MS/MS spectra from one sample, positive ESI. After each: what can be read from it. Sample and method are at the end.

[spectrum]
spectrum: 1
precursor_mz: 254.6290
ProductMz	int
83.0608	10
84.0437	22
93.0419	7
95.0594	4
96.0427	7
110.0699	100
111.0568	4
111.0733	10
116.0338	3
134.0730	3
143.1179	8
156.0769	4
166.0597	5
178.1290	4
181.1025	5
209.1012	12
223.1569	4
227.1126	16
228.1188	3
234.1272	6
Formula: undetermined. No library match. Eluted at 2.2 min.

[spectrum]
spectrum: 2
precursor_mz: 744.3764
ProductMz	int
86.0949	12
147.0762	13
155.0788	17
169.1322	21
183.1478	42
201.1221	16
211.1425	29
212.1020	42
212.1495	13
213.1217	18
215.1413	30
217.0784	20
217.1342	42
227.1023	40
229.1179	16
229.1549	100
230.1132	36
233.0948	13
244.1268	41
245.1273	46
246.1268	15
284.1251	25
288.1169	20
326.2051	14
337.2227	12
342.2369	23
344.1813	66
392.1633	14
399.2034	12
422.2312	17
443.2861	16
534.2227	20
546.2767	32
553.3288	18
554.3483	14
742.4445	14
Low-mass fragments fit 86.0949 C5H12N+. Formula: undetermined. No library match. Eluted at 5.1 min.

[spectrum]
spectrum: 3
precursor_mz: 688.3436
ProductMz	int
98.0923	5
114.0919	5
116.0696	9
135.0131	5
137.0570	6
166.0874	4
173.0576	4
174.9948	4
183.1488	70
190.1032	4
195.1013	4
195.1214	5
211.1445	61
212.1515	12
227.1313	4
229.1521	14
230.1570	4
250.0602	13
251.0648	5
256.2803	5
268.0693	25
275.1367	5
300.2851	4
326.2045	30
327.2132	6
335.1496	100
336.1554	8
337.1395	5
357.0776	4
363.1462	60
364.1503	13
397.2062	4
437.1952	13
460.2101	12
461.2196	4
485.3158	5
Low-mass fragments fit 116.0696 C5H10NO2+, 114.0919 C6H12NO+. Formula: undetermined. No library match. Eluted at 6.1 min.

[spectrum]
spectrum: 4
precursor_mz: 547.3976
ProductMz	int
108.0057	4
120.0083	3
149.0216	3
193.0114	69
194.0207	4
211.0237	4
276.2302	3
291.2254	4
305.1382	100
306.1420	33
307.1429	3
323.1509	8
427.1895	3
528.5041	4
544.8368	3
C33H55O6+; most likely C33H54O6 as [M+H]+. No structure assigned. Likely class: Benzene and substituted derivatives. Eluted at 6.4 min.
Annotated peaks: 193.0114 = C9H5O5+ | 211.0237 = C9H7O6+ | 305.1382 = C17H21O5+
Possible structures for C33H54O6 [M+H]+ (probability): Tris(2-ethylhexyl)trimellitate, CCCCC(CC)COC(=O)c1ccc(C(=O)OCC(CC)CCCC)c(C(=O)OCC(CC)CCCC)c1: 0.27 | trioctyl benzene-1,2,4-tricarboxylate, CCCCCCCCOC(=O)c1ccc(C(=O)OCCCCCCCC)c(C(=O)OCCCCCCCC)c1: 0.19 | tris(6-methylheptyl) benzene-1,2,4-tricarboxylate, CC(C)CCCCCOC(=O)c1ccc(C(=O)OCCCCCC(C)C)c(C(=O)OCCCCCC(C)C)c1: 0.05 | trioctan-2-yl benzene-1,2,4-tricarboxylate, CCCCCCC(C)OC(=O)c1ccc(C(=O)OC(C)CCCCCC)c(C(=O)OC(C)CCCCCC)c1: 0.04 | something else: 0.45

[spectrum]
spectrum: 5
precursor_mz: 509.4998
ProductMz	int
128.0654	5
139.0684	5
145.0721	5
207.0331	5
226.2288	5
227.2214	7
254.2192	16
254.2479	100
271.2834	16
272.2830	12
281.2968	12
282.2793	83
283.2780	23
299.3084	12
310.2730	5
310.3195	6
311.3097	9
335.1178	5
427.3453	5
C32H65N2O2+; most likely C32H64N2O2 as [M+H]+. No structure assigned. A better scan would help confirm this. Eluted at 6.7 min.
Annotated peaks: 254.2479 = C16H32NO+ | 282.2793 = C18H36NO+ | 310.2730 = C19H36NO2+
Possible structures for C32H64N2O2 [M+H]+ (probability): N-[2-(tetradecanoylamino)ethyl]hexadecanamide, CCCCCCCCCCCCCCCC(=O)NCCNC(=O)CCCCCCCCCCCCC: 0.41 | something else: 0.59

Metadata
Organism or sample type: Staphylococcus aureus
MS platform: impact
Study design: Untargeted LC-MS/MS metabolomics of Staphylococcus aureus strains grown in liquid culture in two media, CA-MHB and RPMI with 10% LB. Cultures were sampled at several time points across growth, which supports comparisons of medium and strain.
Medium: CA-MHB
Method: positive polarity, MS2
Time: 1.50 h
Strain: D592
Project: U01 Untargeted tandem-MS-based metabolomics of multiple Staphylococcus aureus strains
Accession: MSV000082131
